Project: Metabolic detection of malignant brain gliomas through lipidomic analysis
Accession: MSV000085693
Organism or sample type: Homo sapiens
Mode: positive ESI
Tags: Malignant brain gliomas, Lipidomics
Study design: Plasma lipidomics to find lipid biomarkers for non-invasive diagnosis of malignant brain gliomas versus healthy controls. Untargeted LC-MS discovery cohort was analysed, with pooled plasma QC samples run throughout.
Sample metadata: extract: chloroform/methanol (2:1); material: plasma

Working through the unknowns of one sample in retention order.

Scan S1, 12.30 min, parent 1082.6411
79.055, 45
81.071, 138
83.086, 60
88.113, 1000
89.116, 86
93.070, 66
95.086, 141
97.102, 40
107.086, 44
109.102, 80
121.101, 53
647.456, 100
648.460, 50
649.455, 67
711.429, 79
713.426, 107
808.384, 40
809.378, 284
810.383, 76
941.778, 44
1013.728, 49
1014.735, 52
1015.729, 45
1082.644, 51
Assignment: Small ions: 121.101 C9H13+, 109.102 C8H13+, 95.086 C7H11+, 93.070 C7H9+, 88.113 C5H14N+, 83.086 C6H11+, 81.071 C6H9+.

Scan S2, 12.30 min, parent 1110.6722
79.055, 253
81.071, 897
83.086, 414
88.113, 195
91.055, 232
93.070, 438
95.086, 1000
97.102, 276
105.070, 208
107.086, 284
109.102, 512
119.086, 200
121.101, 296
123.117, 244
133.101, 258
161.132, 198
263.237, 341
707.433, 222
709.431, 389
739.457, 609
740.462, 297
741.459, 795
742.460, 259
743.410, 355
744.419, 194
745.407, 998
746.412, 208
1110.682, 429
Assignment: Small ions: 133.101 C10H13+, 123.117 C9H15+, 121.101 C9H13+, 119.086 C9H11+, 109.102 C8H13+, 107.086 C8H11+, 105.070 C8H9+, 97.102 C7H13+, 95.086 C7H11+, 93.070 C7H9+, 91.055 C7H7+, 88.113 C5H14N+, 83.086 C6H11+, 81.071 C6H9+, 79.055 C6H7+. Often a marker: 91.055 (benzyl or tropylium); isomers are possible.

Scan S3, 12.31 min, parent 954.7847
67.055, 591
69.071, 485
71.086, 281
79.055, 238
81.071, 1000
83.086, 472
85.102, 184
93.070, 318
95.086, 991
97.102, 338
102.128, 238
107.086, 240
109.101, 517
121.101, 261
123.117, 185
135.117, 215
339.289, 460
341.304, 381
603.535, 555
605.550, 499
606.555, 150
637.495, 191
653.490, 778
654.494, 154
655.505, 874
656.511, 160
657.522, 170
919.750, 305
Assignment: Ion formula probably C63H104NO5+. This ion alone may not settle the call. Estimated probability 0.61.
Peak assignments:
- 919.750 C63H99O4+
- 657.522 C45H69O3+
- 655.505 C45H67O3+
- 653.490 C45H65O3+
- 637.495 C45H65O2+
- 605.550 C39H73O4+
- 603.535 C39H71O4+
- 341.304 C21H41O3+
- 339.289 C21H39O3+
- 135.117 C10H15+
- 123.117 C9H15+
- 121.101 C9H13+
- 109.101 C8H13+
- 107.086 C8H11+
- 102.128 C6H16N+
- 97.102 C7H13+
- 95.086 C7H11+
- 93.070 C7H9+
- 85.102 C6H13+
- 83.086 C6H11+
- 81.071 C6H9+
- 79.055 C6H7+
- 71.086 C5H11+
- 69.071 C5H9+
- 67.055 C5H7+

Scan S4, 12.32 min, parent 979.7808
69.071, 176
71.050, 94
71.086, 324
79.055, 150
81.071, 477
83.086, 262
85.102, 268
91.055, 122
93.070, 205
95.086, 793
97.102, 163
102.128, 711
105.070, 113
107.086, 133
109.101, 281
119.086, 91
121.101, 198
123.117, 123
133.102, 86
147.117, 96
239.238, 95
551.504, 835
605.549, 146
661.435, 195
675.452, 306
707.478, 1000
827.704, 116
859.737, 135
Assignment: Small ions: 147.117 C11H15+, 133.102 C10H13+, 123.117 C9H15+, 121.101 C9H13+, 119.086 C9H11+, 109.101 C8H13+, 107.086 C8H11+, 105.070 C8H9+, 102.128 C6H16N+, 97.102 C7H13+, 95.086 C7H11+, 93.070 C7H9+, 91.055 C7H7+, 85.102 C6H13+, 83.086 C6H11+, 81.071 C6H9+, 79.055 C6H7+, 71.086 C5H11+, 71.050 C4H7O+, 69.071 C5H9+.

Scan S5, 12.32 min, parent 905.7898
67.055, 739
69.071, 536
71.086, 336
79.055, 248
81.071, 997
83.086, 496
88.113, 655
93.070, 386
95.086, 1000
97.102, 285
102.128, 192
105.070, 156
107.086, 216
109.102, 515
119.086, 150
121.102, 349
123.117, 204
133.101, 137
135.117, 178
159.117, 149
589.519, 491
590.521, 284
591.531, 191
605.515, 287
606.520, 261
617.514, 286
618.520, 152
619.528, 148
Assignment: Ion formula probably C55H105N2O7+. This ion alone may not settle the call. Estimated probability 0.85.
Peak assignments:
- 591.531 C33H71N2O6+
- 159.117 C12H15+
- 135.117 C10H15+
- 133.101 C10H13+
- 123.117 C9H15+
- 121.102 C9H13+
- 119.086 C9H11+
- 109.102 C8H13+
- 107.086 C8H11+
- 105.070 C8H9+
- 102.128 C6H16N+
- 97.102 C7H13+
- 95.086 C7H11+
- 93.070 C7H9+
- 88.113 C5H14N+
- 83.086 C6H11+
- 81.071 C6H9+
- 79.055 C6H7+
- 71.086 C5H11+
- 69.071 C5H9+
- 67.055 C5H7+

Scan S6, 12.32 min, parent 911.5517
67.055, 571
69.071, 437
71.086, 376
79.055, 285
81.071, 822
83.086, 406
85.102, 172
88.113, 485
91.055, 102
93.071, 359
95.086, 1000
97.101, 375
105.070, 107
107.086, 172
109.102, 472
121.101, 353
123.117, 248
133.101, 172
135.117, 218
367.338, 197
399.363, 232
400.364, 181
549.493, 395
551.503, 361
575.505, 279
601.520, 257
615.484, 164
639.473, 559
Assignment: Small ions: 135.117 C10H15+, 123.117 C9H15+, 121.101 C9H13+, 109.102 C8H13+, 107.086 C8H11+, 105.070 C8H9+, 97.101 C7H13+, 95.086 C7H11+, 93.071 C7H9+, 91.055 C7H7+, 88.113 C5H14N+, 85.102 C6H13+, 83.086 C6H11+, 81.071 C6H9+, 79.055 C6H7+, 71.086 C5H11+, 69.071 C5H9+, 67.055 C5H7+.

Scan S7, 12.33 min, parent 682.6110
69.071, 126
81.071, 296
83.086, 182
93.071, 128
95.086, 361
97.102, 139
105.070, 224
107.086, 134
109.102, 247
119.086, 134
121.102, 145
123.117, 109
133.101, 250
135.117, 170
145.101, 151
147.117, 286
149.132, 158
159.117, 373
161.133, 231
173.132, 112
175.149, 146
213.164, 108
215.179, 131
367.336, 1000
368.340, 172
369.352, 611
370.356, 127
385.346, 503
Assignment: Likely formula C45H76O3 ([M+NH4]+, ion C45H80NO3+). Likely class: Steroids and steroid derivatives. A better scan would help confirm this. Estimated probability 0.85.
Peak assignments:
- 385.346 C27H45O+
- 369.352 C27H45+
- 367.336 C27H43+
- 215.179 C16H23+
- 213.164 C16H21+
- 175.149 C13H19+
- 173.132 C13H17+
- 161.133 C12H17+
- 159.117 C12H15+
- 149.132 C11H17+
- 147.117 C11H15+
- 145.101 C11H13+
- 135.117 C10H15+
- 133.101 C10H13+
- 123.117 C9H15+
- 121.102 C9H13+
- 119.086 C9H11+
- 109.102 C8H13+
- 107.086 C8H11+
- 105.070 C8H9+
- 97.102 C7H13+
- 95.086 C7H11+
- 93.071 C7H9+
- 83.086 C6H11+
- 81.071 C6H9+
- 69.071 C5H9+

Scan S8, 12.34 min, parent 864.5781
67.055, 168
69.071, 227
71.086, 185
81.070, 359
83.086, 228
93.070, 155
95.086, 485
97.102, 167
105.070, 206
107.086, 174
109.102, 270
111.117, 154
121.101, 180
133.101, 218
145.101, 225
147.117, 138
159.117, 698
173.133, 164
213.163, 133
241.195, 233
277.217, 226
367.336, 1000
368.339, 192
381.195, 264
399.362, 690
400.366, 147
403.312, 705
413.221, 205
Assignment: Small ions: 173.133 C13H17+, 159.117 C12H15+, 147.117 C11H15+, 145.101 C11H13+, 133.101 C10H13+, 121.101 C9H13+, 111.117 C8H15+, 109.102 C8H13+, 107.086 C8H11+, 105.070 C8H9+, 97.102 C7H13+, 95.086 C7H11+, 93.070 C7H9+, 83.086 C6H11+, 81.070 C6H9+, 71.086 C5H11+, 69.071 C5H9+, 67.055 C5H7+.

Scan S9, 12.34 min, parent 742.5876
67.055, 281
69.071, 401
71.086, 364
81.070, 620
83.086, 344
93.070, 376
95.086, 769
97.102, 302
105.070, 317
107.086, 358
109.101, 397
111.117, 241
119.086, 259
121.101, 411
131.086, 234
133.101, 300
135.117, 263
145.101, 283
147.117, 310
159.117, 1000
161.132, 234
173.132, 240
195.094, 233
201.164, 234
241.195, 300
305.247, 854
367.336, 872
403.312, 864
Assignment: Small ions: 147.117 C11H15+, 145.101 C11H13+, 135.117 C10H15+, 133.101 C10H13+, 131.086 C10H11+, 121.101 C9H13+, 119.086 C9H11+, 111.117 C8H15+, 109.101 C8H13+, 107.086 C8H11+, 105.070 C8H9+, 97.102 C7H13+, 95.086 C7H11+, 93.070 C7H9+, 83.086 C6H11+, 81.070 C6H9+, 71.086 C5H11+, 69.071 C5H9+, 67.055 C5H7+. Ranked ion formulas (unconfirmed): C42H80NO9+ (score 0.18, explains 100%).

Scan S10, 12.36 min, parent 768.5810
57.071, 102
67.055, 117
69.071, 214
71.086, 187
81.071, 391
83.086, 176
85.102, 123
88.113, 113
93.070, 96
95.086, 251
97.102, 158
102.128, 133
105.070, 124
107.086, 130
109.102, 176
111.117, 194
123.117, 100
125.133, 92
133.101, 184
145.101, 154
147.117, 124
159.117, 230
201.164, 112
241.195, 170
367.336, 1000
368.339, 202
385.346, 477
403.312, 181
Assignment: Small ions: 147.117 C11H15+, 145.101 C11H13+, 133.101 C10H13+, 125.133 C9H17+, 123.117 C9H15+, 111.117 C8H15+, 109.102 C8H13+, 107.086 C8H11+, 105.070 C8H9+, 102.128 C6H16N+, 97.102 C7H13+, 95.086 C7H11+, 93.070 C7H9+, 88.113 C5H14N+, 85.102 C6H13+, 83.086 C6H11+, 81.071 C6H9+, 71.086 C5H11+, 69.071 C5H9+, 67.055 C5H7+, 57.071 C4H9+.

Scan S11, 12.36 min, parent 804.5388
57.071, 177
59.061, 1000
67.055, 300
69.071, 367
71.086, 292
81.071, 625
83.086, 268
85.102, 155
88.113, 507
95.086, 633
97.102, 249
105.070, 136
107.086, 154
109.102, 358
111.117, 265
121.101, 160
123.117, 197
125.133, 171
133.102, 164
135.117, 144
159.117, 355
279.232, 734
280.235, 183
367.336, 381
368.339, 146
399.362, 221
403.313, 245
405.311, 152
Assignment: Small ions: 159.117 C12H15+, 135.117 C10H15+, 133.102 C10H13+, 125.133 C9H17+, 123.117 C9H15+, 121.101 C9H13+, 111.117 C8H15+, 109.102 C8H13+, 107.086 C8H11+, 105.070 C8H9+, 97.102 C7H13+, 95.086 C7H11+, 88.113 C5H14N+, 85.102 C6H13+, 83.086 C6H11+, 81.071 C6H9+, 71.086 C5H11+, 69.071 C5H9+, 67.055 C5H7+, 59.061 C2H7N2+, 57.071 C4H9+.

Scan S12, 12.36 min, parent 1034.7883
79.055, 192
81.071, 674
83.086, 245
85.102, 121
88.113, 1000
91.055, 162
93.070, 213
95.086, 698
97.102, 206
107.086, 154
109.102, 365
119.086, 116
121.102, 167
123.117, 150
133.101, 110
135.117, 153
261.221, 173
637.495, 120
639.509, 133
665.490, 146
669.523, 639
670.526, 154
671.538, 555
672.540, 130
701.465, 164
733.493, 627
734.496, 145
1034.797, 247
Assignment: Small ions: 135.117 C10H15+, 133.101 C10H13+, 123.117 C9H15+, 121.102 C9H13+, 119.086 C9H11+, 109.102 C8H13+, 107.086 C8H11+, 97.102 C7H13+, 95.086 C7H11+, 93.070 C7H9+, 91.055 C7H7+, 88.113 C5H14N+, 85.102 C6H13+, 83.086 C6H11+, 81.071 C6H9+, 79.055 C6H7+. Often a marker: 91.055 (benzyl or tropylium); isomers are possible.

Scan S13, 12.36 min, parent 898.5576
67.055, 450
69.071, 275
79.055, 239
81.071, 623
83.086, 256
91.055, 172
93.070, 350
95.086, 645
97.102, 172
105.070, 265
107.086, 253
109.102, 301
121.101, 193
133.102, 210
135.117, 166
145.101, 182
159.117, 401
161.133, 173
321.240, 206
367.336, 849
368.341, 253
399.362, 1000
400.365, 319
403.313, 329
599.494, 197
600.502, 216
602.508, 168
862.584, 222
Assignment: Mass differences fit HCl to 862.584. Small ions: 161.133 C12H17+, 159.117 C12H15+, 145.101 C11H13+, 135.117 C10H15+, 133.102 C10H13+, 121.101 C9H13+, 109.102 C8H13+, 107.086 C8H11+, 105.070 C8H9+, 97.102 C7H13+, 95.086 C7H11+, 93.070 C7H9+, 91.055 C7H7+, 83.086 C6H11+, 81.071 C6H9+, 79.055 C6H7+, 69.071 C5H9+, 67.055 C5H7+. Often a marker: 91.055 (benzyl or tropylium); isomers are possible.

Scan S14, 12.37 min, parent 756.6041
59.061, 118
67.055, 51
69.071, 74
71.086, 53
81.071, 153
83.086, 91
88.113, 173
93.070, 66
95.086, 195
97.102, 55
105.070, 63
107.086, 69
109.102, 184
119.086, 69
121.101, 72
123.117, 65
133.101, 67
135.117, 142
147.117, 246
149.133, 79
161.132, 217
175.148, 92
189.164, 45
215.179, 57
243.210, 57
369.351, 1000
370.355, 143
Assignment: Small ions: 161.132 C12H17+, 149.133 C11H17+, 147.117 C11H15+, 135.117 C10H15+, 133.101 C10H13+, 123.117 C9H15+, 121.101 C9H13+, 119.086 C9H11+, 109.102 C8H13+, 107.086 C8H11+, 105.070 C8H9+, 97.102 C7H13+, 95.086 C7H11+, 93.070 C7H9+, 88.113 C5H14N+, 83.086 C6H11+, 81.071 C6H9+, 71.086 C5H11+, 69.071 C5H9+, 67.055 C5H7+, 59.061 C2H7N2+.

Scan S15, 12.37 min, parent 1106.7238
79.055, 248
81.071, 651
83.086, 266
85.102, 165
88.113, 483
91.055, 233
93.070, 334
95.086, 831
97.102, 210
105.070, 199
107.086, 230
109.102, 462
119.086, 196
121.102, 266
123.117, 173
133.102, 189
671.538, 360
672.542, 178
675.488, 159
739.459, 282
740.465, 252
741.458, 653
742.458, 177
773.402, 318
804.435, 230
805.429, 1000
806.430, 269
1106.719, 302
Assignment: Small ions: 133.102 C10H13+, 123.117 C9H15+, 121.102 C9H13+, 119.086 C9H11+, 109.102 C8H13+, 107.086 C8H11+, 105.070 C8H9+, 97.102 C7H13+, 95.086 C7H11+, 93.070 C7H9+, 91.055 C7H7+, 88.113 C5H14N+, 85.102 C6H13+, 83.086 C6H11+, 81.071 C6H9+, 79.055 C6H7+. Often a marker: 91.055 (benzyl or tropylium); isomers are possible.

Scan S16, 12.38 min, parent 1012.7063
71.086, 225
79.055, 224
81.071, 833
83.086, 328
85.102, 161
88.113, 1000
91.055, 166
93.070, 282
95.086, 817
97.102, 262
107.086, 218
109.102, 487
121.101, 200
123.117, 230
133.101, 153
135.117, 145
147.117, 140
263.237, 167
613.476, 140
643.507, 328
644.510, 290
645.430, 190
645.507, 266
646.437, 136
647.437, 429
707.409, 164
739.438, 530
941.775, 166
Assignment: Small ions: 147.117 C11H15+, 135.117 C10H15+, 133.101 C10H13+, 123.117 C9H15+, 121.101 C9H13+, 109.102 C8H13+, 107.086 C8H11+, 97.102 C7H13+, 95.086 C7H11+, 93.070 C7H9+, 91.055 C7H7+, 88.113 C5H14N+, 85.102 C6H13+, 83.086 C6H11+, 81.071 C6H9+, 79.055 C6H7+, 71.086 C5H11+. Often a marker: 91.055 (benzyl or tropylium); isomers are possible.

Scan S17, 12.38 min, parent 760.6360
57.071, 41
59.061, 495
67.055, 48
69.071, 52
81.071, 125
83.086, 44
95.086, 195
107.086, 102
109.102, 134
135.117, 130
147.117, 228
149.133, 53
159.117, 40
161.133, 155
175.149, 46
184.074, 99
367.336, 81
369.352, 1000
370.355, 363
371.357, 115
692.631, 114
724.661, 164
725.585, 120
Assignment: Mass differences fit HCl to 724.661. Small ions: 161.133 C12H17+, 149.133 C11H17+, 147.117 C11H15+, 135.117 C10H15+, 109.102 C8H13+, 107.086 C8H11+, 95.086 C7H11+, 81.071 C6H9+, 69.071 C5H9+, 59.061 C2H7N2+.

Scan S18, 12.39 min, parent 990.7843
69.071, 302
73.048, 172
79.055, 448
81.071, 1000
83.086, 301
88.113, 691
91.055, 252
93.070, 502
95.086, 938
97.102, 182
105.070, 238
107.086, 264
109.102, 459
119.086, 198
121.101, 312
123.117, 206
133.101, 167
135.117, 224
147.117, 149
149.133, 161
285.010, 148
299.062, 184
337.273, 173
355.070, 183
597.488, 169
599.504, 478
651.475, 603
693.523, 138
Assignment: Small ions: 149.133 C11H17+, 147.117 C11H15+, 135.117 C10H15+, 133.101 C10H13+, 123.117 C9H15+, 121.101 C9H13+, 119.086 C9H11+, 109.102 C8H13+, 107.086 C8H11+, 105.070 C8H9+, 97.102 C7H13+, 95.086 C7H11+, 93.070 C7H9+, 91.055 C7H7+, 88.113 C5H14N+, 83.086 C6H11+, 81.071 C6H9+, 79.055 C6H7+, 69.071 C5H9+. Often a marker: 91.055 (benzyl or tropylium); isomers are possible.

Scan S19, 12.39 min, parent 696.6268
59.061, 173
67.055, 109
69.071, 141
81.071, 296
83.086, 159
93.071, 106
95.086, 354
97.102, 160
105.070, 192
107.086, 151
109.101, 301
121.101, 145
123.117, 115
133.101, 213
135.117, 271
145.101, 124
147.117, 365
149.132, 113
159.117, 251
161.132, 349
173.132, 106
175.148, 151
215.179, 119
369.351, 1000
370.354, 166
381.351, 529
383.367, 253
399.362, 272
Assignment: Likely formula C46H78O3 ([M+NH4]+, ion C46H82NO3+). Likely class: Steroids and steroid derivatives. Estimated probability 0.85.
Peak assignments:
- 399.362 C28H47O+
- 383.367 C28H47+
- 381.351 C28H45+
- 369.351 C27H45+
- 215.179 C16H23+
- 175.148 C13H19+
- 173.132 C13H17+
- 161.132 C12H17+
- 159.117 C12H15+
- 149.132 C11H17+
- 147.117 C11H15+
- 145.101 C11H13+
- 135.117 C10H15+
- 133.101 C10H13+
- 123.117 C9H15+
- 121.101 C9H13+
- 109.101 C8H13+
- 107.086 C8H11+
- 105.070 C8H9+
- 97.102 C7H13+
- 95.086 C7H11+
- 93.071 C7H9+
- 83.086 C6H11+
- 81.071 C6H9+
- 69.071 C5H9+
- 67.055 C5H7+
